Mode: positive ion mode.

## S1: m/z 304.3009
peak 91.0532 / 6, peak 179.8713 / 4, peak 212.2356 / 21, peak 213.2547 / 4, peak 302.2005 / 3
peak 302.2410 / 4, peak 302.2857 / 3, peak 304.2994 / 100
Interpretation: Ion formula C21H38N+; adduct and structure open. This scan alone may not settle the call. RT 12.1 min.

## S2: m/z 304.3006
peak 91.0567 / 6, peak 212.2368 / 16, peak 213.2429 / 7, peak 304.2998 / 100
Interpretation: Ion formula C21H38N+; adduct and structure open. Likely class: Benzene and substituted derivatives. This scan alone may not settle the call. RT 13.7 min.
Peaks: 304.2998 C21H38N+ precursor; 212.2368 C14H30N+ (loss of C7H8)

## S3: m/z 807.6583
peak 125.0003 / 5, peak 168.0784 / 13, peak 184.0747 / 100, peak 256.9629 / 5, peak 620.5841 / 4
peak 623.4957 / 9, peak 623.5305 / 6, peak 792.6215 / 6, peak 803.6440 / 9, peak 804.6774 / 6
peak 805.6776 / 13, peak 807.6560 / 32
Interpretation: Ion C44H92N2O8P+, likely [M+NH4]+ of C44H88NO8P; structure open. RT 14.2 min.
Peaks: 807.6560 C44H92N2O8P+ precursor; 168.0784 C5H15NO3P+; 125.0003 C2H6O4P+

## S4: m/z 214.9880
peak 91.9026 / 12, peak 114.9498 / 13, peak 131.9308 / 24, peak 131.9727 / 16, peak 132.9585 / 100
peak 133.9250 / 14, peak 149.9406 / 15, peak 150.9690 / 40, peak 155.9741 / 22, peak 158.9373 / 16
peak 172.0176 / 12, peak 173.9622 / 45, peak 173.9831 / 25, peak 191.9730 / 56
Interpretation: Reads as inorganic or metal-containing ion. RT 14.3 min.

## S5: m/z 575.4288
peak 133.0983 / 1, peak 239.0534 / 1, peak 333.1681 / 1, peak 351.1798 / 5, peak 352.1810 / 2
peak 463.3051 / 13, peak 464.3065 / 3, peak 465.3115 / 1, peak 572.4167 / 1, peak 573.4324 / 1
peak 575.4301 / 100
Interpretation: Ion C33H60NaO6+, likely [M+Na]+ of C33H60O6; structure open. This scan alone may not settle the call. RT 12.0 min.
Peaks: 575.4301 C33H60NaO6+ precursor; 463.3051 C25H44NaO6+; 351.1798 C17H28NaO6+; 333.1681 C17H26NaO5+; 239.0534 C9H12NaO6+
Ranked candidates for C33H60O6 [M+Na]+: tris(2-ethylhexyl) cyclohexane-1,2,4-tricarboxylate, CCCCC(CC)COC(=O)C1CCC(C(=O)OCC(CC)CCCC)C(C(=O)OCC(CC)CCCC)C1 0.22; tris(2-ethylhexyl) cyclohexane-1,3,5-tricarboxylate, CCCCC(CC)COC(=O)C1CC(C(=O)OCC(CC)CCCC)CC(C(=O)OCC(CC)CCCC)C1 0.07; tris(2-ethylhexyl) cyclohexane-1,2,3-tricarboxylate, CCCCC(CC)COC(=O)C1CCCC(C(=O)OCC(CC)CCCC)C1C(=O)OCC(CC)CCCC 0.03; other 0.68

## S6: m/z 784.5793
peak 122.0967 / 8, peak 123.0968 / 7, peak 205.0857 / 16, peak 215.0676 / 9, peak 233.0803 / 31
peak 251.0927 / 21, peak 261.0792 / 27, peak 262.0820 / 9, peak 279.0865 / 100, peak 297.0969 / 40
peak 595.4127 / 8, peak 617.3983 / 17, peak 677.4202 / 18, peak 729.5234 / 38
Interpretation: Ion formula probably C44H83NO8P+. This scan alone may not settle the call. RT 12.5 min.

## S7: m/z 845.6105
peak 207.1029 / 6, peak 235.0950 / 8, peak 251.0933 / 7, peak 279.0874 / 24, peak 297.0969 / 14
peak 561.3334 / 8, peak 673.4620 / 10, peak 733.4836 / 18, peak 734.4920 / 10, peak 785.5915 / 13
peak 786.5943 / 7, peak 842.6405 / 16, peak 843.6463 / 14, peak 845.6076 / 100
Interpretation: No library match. Formula: undetermined. Neutral losses: C2H4O2 to 785.5915. RT 13.7 min.

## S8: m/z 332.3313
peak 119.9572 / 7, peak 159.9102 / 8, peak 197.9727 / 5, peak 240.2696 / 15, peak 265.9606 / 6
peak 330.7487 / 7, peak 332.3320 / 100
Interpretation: Tentatively Benzyl-dimethyl-tetradecylammonium, CCCCCCCCCCCCCC[N+](C)(C)Cc1ccccc1 or a related isomer (C23H42N, [M]+). RT 14.2 min.

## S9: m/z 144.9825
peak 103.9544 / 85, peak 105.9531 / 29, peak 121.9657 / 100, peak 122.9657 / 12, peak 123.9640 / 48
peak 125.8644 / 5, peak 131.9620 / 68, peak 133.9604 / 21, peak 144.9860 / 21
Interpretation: Reads as inorganic or metal-containing ion. RT 13.3 min.

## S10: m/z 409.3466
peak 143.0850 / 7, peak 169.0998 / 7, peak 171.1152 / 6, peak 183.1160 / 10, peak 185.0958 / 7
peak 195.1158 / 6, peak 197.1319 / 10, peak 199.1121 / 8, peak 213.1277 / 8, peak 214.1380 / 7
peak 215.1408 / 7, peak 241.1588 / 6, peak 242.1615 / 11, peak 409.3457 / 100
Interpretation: Ion formula probably C29H45O+. RT 12.0 min.

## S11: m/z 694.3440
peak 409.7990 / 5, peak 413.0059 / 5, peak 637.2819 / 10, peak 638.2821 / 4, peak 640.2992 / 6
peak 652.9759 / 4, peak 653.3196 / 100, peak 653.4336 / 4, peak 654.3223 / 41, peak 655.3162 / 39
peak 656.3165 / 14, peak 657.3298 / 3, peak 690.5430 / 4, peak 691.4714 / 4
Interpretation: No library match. Ranked ion formulas (unconfirmed): C35H52NO13+, score 0.14. RT 13.0 min.

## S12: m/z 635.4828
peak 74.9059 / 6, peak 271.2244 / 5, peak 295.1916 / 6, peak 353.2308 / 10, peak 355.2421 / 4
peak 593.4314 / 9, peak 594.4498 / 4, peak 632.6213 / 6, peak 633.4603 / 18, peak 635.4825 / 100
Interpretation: Ion formula probably C36H68NaO7+. This scan alone may not settle the call. RT 12.0 min.

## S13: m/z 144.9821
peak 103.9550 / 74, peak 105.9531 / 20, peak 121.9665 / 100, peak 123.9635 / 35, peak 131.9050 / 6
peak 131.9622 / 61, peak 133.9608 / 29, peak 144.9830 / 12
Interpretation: Reads as inorganic or metal-containing ion. RT 12.2 min.

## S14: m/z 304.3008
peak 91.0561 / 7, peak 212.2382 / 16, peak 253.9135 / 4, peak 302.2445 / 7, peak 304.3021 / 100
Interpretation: Ion formula C21H38N+; adduct and structure open. RT 13.2 min.

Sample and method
Sample origin: Tunicata
MS platform: Bruker Maxis qTOF
Preparation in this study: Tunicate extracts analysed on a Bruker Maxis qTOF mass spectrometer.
Sample: material: tunicate extract; setting: South Africa marine collection; method: Bruker Maxis qTOF
Data set: South African Tunicate Collection
